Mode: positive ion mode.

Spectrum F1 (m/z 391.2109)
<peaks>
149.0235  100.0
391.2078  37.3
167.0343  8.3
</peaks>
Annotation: Ion formula probably C20H32NaO6+. (p = 0.67). tR 479 s.
Peak formulas, by exact mass: 391.2078 precursor | 167.0343 C8H7O4+ | 149.0235 C8H5O3+

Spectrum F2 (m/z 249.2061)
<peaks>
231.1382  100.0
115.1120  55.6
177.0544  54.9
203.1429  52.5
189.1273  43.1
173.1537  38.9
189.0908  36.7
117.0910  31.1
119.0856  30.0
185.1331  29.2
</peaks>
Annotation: Ion formula probably C13H29O4+. A better scan would help confirm this. tR 486 s.

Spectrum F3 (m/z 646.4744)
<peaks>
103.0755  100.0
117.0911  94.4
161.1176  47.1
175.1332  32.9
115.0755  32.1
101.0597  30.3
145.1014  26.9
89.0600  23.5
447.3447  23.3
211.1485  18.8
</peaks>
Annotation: Likely formula C31H64O12 ([M+NH4]+, ion C31H68NO12+). (p = 0.80). tR 499 s.
Peak formulas, by exact mass: 211.1485 C16H19+ | 175.1332 C9H19O3+ | 161.1176 C8H17O3+ | 145.1014 C11H13+ | 117.0911 C6H13O2+ | 115.0755 C6H11O2+ | 103.0755 C5H11O2+ | 101.0597 C5H9O2+ | 89.0600 C4H9O2+

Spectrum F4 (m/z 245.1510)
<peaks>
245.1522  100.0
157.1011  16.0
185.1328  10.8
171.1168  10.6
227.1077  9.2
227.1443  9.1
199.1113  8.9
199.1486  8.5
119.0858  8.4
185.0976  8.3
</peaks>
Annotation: Tentative formulas, best first: C14H22NaO2+ 0.09. By mass alone: 171.1168 C13H15+, 119.0858 C9H11+. tR 485 s.

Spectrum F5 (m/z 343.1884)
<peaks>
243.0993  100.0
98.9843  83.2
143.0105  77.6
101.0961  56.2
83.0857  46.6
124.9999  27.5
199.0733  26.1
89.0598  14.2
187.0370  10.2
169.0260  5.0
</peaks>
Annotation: [M+H]+ of C14H31O7P; best candidate, uncertain: bis(2-butoxyethyl) 2-hydroxyethyl phosphate, CCCCOCCOP(=O)(OCCO)OCCOCCCC. Likely class: Organic phosphoric acids and derivatives. (p = 0.63). tR 492 s.
Peak formulas, by exact mass: 243.0993 C8H20O6P+ | 199.0733 C6H16O5P+ | 187.0370 C4H12O6P+ | 169.0260 C4H10O5P+ | 143.0105 C2H8O5P+ | 124.9999 C2H6O4P+ | 101.0961 C6H13O+ | 98.9843 H4O4P+ | 89.0598 C4H9O2+ | 83.0857 C6H11+
Structure candidates for C14H31O7P [M+H]+, most likely first: 63% bis(2-butoxyethyl) 2-hydroxyethyl phosphate, CCCCOCCOP(=O)(OCCO)OCCOCCCC | 5% CCCCOCCOCCOP(=O)(O)OCCOCCCC (in silico) | 32% none of these

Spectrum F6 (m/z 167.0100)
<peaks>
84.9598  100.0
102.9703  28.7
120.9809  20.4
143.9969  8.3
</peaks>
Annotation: Probably not a sample metabolite as such: calcium adduct ion, CaC3H8N2O2Na+. (p = 0.86). tR 488 s.

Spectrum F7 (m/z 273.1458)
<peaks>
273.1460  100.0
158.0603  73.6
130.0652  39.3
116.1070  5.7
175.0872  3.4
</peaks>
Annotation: Composition C15H22NaO3+; not identified further. Another ion of the same compound would help confirm this. Much of the strong signal is not assigned to this ion. tR 492 s.

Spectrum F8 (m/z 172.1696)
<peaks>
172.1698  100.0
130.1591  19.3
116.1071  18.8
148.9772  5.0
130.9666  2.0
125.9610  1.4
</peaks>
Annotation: [M+H]+ of C10H21NO; best candidate, uncertain: N,N-Dibutylacetamide, CCCCN(CCCC)C(C)=O. Likely class: Carboxylic acids and derivatives. (p = 0.65). tR 500 s.
Peak formulas, by exact mass: 172.1698 precursor | 130.1591 C8H20N+ (loss of C2H2O) | 116.1071 C6H14NO+ (loss of C4H8)
Structure candidates for C10H21NO [M+H]+, most likely first: 65% N,N-Dibutylacetamide, CCCCN(CCCC)C(C)=O | 35% none of these

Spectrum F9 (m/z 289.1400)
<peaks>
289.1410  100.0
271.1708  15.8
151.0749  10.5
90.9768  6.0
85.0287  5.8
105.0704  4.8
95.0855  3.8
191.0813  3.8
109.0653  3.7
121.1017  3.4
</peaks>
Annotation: Likely formula C15H22O4 ([M+Na]+, ion C15H22NaO4+). A better scan would help confirm this. (p = 0.75). tR 500 s.
Peak formulas, by exact mass: 289.1410 precursor | 151.0749 C9H11O2+ | 121.1017 C9H13+ | 109.0653 C7H9O+ | 105.0704 C8H9+ | 95.0855 C7H11+ | 85.0287 C4H5O2+

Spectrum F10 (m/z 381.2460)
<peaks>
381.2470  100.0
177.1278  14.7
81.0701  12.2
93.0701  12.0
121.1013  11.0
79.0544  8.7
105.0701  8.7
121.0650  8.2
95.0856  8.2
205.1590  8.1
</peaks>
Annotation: Tentative formulas, best first: C22H37O3S+ 0.55. If C22H37O3S+: peaks explained: 205.1590 C14H21O+, 177.1278 C12H17O+, 121.1013 C9H13+, 121.0650 C8H9O+, 105.0701 C8H9+, 95.0856 C7H11+, 93.0701 C7H9+, 81.0701 C6H9+, 79.0544 C6H7+. tR 492 s.

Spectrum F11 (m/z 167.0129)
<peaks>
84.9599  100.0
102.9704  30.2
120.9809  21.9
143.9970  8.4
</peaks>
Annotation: Reads as inorganic or metal-containing ion. (p = 0.80). tR 482 s.

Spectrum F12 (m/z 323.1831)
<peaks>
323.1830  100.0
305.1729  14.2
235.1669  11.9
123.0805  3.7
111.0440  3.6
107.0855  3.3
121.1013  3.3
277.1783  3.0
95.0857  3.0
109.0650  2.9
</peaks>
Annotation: Ion formula probably C16H28NaO5+. (p = 0.73). tR 484 s.
Peak formulas, by exact mass: 323.1830 precursor | 305.1729 C16H26NaO4+ (loss of H2O) | 277.1783 C15H26NaO3+ (loss of CH2O2) | 235.1669 C13H24NaO2+ (loss of C3H4O3) | 123.0805 C8H11O+ | 121.1013 C9H13+ | 111.0440 C6H7O2+ | 109.0650 C7H9O+ | 107.0855 C8H11+ | 95.0857 C7H11+

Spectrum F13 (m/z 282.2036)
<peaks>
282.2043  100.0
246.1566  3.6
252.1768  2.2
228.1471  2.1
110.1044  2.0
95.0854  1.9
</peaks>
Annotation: Composition C14H29NNaO3+; not identified further. Another ion of the same compound would help confirm this. tR 499 s.

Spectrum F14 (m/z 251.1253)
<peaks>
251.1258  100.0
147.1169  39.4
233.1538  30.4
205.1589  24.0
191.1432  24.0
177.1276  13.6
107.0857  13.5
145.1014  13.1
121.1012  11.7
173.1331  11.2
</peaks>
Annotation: Likely formula C12H20O4 ([M+Na]+, ion C12H20NaO4+). (p = 0.85). tR 478 s.
Peak formulas, by exact mass: 251.1258 precursor | 177.1276 C12H17O+ (loss of H3NaO3) | 147.1169 C11H15+ | 145.1014 C11H13+ | 121.1012 C9H13+ | 107.0857 C8H11+

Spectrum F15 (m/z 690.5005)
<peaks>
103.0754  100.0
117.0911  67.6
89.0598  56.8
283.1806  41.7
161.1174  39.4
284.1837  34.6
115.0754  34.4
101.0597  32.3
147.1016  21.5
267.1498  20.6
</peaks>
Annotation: Likely formula C33H68O13 ([M+NH4]+, ion C33H72NO13+). (p = 0.74). tR 500 s.
Peak formulas, by exact mass: 161.1174 C8H17O3+ | 147.1016 C7H15O3+ | 117.0911 C6H13O2+ | 115.0754 C6H11O2+ | 103.0754 C5H11O2+ | 101.0597 C5H9O2+ | 89.0598 C4H9O2+

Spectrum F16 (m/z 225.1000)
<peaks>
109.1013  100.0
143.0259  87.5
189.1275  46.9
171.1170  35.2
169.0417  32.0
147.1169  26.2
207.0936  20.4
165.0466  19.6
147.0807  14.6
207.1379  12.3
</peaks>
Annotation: By mass alone: 109.1013 C8H13+. tR 496 s.

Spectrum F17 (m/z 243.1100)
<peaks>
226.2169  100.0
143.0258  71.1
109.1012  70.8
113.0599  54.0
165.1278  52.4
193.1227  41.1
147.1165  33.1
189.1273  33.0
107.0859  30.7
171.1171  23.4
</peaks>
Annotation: By mass alone: 147.1165 C11H15+, 113.0599 C6H9O2+, 109.1012 C8H13+, 107.0859 C8H11+. tR 497 s.

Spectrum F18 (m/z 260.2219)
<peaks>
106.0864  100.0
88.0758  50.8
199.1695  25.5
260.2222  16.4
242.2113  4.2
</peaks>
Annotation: Likely N,N-bis(2-hydroxyethyl)decanamide, CCCCCCCCCC(=O)N(CCO)CCO (C14H29NO3, [M+H]+). Likely class: Fatty Acyls. (p = 0.77). tR 499 s.
Peak formulas, by exact mass: 260.2222 precursor | 242.2113 C14H28NO2+ (loss of H2O) | 199.1695 C12H23O2+ (loss of C2H7NO) | 106.0864 C4H12NO2+ | 88.0758 C4H10NO+
Structure candidates for C14H29NO3 [M+H]+, most likely first: 77% N,N-bis(2-hydroxyethyl)decanamide, CCCCCCCCCC(=O)N(CCO)CCO | 23% none of these

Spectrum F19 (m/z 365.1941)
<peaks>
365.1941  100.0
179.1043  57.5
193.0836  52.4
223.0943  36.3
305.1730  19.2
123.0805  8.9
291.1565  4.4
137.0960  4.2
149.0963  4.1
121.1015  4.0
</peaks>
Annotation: Likely formula C18H30O6 ([M+Na]+, ion C18H30NaO6+). (p = 0.83). tR 502 s.
Peak formulas, by exact mass: 365.1941 precursor | 305.1730 C16H26NaO4+ (loss of C2H4O2) | 291.1565 C15H24NaO4+ (loss of C3H6O2) | 223.0943 C10H16NaO4+ | 193.0836 C9H14NaO3+ | 179.1043 C9H16NaO2+ | 149.0963 C10H13O+ | 137.0960 C9H13O+ | 123.0805 C8H11O+ | 121.1015 C9H13+

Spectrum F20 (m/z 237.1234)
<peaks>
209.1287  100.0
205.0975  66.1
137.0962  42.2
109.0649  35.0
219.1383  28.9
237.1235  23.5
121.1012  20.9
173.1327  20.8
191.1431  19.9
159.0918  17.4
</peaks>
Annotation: Ion formula probably C12H17N2O3+. (p = 0.53). tR 479 s.
Peak formulas, by exact mass: 237.1235 precursor | 209.1287 C11H17N2O2+ (loss of CO) | 205.0975 C11H13N2O2+ (loss of CH4O) | 159.0918 C10H11N2+ (loss of C2H6O3) | 137.0962 C9H13O+ | 121.1012 C9H13+ | 109.0649 C7H9O+
Structure candidates for C12H16N2O3 [M+H]+, most likely first: 23% Hexobarbital, CN1C(=O)NC(=O)C(C)(C2=CCCCC2)C1=O | 13% Cyclobarbital, CCC1(C2=CCCCC2)C(=O)NC(=O)NC1=O | 64% none of these

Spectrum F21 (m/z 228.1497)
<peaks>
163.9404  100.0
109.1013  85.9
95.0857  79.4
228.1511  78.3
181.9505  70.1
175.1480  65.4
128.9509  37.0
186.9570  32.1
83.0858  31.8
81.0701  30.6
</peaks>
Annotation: Ion formula probably C14H18N3+. A better scan would help confirm this. tR 493 s.

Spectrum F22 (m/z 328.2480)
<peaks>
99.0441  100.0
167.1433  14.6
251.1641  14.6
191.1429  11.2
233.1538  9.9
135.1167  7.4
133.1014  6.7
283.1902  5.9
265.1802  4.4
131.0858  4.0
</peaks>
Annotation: Ion formula probably C18H34NO4+. Another ion of the same compound would help confirm this. (p = 0.57). tR 490 s.
Peak formulas, by exact mass: 283.1902 C16H27O4+ (loss of C2H7N) | 265.1802 C16H25O3+ (loss of C2H9NO) | 251.1641 C15H23O3+ (loss of C3H11NO) | 233.1538 C15H21O2+ (loss of C3H13NO2) | 167.1433 C11H19O+ | 135.1167 C10H15+ | 133.1014 C10H13+ | 131.0858 C10H11+ | 99.0441 C5H7O2+

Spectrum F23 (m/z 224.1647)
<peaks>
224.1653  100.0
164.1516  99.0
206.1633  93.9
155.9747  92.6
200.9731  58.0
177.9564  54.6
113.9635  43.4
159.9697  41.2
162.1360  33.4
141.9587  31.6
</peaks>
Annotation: Composition C13H22NO2+; not identified further. A better scan would help confirm this. Much of the strong signal is not assigned to this ion. tR 482 s.

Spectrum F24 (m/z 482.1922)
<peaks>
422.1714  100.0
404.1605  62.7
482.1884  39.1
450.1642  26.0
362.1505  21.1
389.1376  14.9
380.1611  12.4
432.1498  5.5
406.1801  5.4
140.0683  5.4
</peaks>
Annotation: Likely formula C25H27N3O7 ([M+H]+, ion C25H28N3O7+). Likely class: Tetrapyrroles and derivatives. (p = 0.86). tR 491 s.
Peak formulas, by exact mass: 482.1884 precursor | 422.1714 C23H24N3O5+ (loss of C2H4O2) | 404.1605 C23H22N3O4+ (loss of C2H6O3) | 380.1611 C21H22N3O4+ | 362.1505 C21H20N3O3+

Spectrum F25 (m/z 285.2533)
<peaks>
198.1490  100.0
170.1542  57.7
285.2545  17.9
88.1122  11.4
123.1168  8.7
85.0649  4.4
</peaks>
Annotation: [M+H]+ of C16H32N2O2; best candidate, uncertain: N,N'-dipentylhexanediamide, CCCCCNC(=O)CCCCC(=O)NCCCCC. Likely class: Fatty Acyls. (p = 0.58). tR 487 s.
Peak formulas, by exact mass: 285.2545 precursor | 198.1490 C11H20NO2+ (loss of C5H13N) | 170.1542 C10H20NO+ | 123.1168 C9H15+ | 88.1122 C5H14N+ | 85.0649 C5H9O+
Structure candidates for C16H32N2O2 [M+H]+, most likely first: 58% N,N'-dipentylhexanediamide, CCCCCNC(=O)CCCCC(=O)NCCCCC | 6% N,N'-bis(3-methylbutyl)hexanediamide, CC(C)CCNC(=O)CCCCC(=O)NCCC(C)C | 36% none of these

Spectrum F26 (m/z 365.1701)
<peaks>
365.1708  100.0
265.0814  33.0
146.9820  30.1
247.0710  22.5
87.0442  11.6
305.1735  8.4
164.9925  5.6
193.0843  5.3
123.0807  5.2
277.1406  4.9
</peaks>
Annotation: Tentatively bis(2-butoxyethyl) 2-hydroxyethyl phosphate, CCCCOCCOP(=O)(OCCO)OCCOCCCC or a related isomer (C14H31O7P, [M+Na]+). Likely class: Organic phosphoric acids and derivatives. (p = 0.51). tR 492 s.
Peak formulas, by exact mass: 365.1708 precursor | 265.0814 C8H19NaO6P+ | 247.0710 C8H17NaO5P+ | 164.9925 C2H7NaO5P+ | 146.9820 C2H5NaO4P+ | 123.0807 C8H11O+ | 87.0442 C4H7O2+
Structure candidates for C14H31O7P [M+Na]+, most likely first: 36% bis(2-butoxyethyl) 2-hydroxyethyl phosphate, CCCCOCCOP(=O)(OCCO)OCCOCCCC | 64% none of these

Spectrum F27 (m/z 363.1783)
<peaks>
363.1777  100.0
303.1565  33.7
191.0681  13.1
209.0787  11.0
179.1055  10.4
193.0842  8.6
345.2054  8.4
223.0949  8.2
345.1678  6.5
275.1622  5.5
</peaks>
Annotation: Ion formula probably C18H28NaO6+. (p = 0.86). tR 487 s.
Peak formulas, by exact mass: 363.1777 precursor | 345.1678 C18H26NaO5+ (loss of H2O) | 303.1565 C16H24NaO4+ (loss of C2H4O2) | 275.1622 C15H24NaO3+ (loss of C3H4O3) | 223.0949 C10H16NaO4+ | 209.0787 C9H14NaO4+ | 193.0842 C9H14NaO3+ | 191.0681 C9H12NaO3+
Structure candidates for C18H28O6 [M+Na]+, most likely first: 15% Pestalotiopsin A, COC1C=C(C)CC(OC(C)=O)C23OC(O)C(C1O)C2CC3(C)C | 7% 6-O-demethylpestalotiopsin C, COC1C(O)C=C(C)CC(OC(C)=O)C23OC(O)C1C2CC3(C)C | 78% none of these

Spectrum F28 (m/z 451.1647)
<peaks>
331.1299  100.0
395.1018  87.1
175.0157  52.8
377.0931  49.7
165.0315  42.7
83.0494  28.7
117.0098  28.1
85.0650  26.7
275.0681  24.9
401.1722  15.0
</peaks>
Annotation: Ion formula probably C19H33O8P2+. (p = 0.61). tR 482 s.
Peak formulas, by exact mass: 395.1018 C15H25O8P2+ (loss of C4H8) | 377.0931 C15H23O7P2+ (loss of C4H10O) | 175.0157 C6H8O4P+ | 165.0315 C5H10O4P+ | 85.0650 C5H9O+ | 83.0494 C5H7O+

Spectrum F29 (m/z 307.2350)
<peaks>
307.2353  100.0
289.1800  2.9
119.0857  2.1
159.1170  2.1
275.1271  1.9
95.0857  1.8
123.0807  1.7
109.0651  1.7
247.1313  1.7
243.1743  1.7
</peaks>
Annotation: Composition C16H32N2NaO2+; not identified further. Another ion of the same compound would help confirm this. (p = 0.98). tR 487 s.
Peak formulas, by exact mass: 307.2353 precursor | 159.1170 C12H15+ | 123.0807 C8H11O+ | 119.0857 C9H11+ | 109.0651 C7H9O+ | 95.0857 C7H11+

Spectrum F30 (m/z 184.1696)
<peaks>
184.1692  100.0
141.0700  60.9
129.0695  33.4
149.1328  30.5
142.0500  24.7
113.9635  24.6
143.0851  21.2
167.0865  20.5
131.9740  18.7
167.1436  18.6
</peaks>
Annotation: Composition C11H22NO+; not identified further. tR 497 s.

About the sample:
Source: Pseudo-nitzschia galaxiae
Instrument: Q-Exactive
Study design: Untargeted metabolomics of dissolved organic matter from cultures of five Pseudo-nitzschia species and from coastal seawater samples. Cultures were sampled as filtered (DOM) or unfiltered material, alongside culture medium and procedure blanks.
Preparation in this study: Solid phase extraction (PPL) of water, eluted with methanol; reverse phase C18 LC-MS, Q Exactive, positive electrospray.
Material: culture dissolved organic matter
Extract: filtered (DOM)
Study: Pseudonitzschia Metabolomes
MassIVE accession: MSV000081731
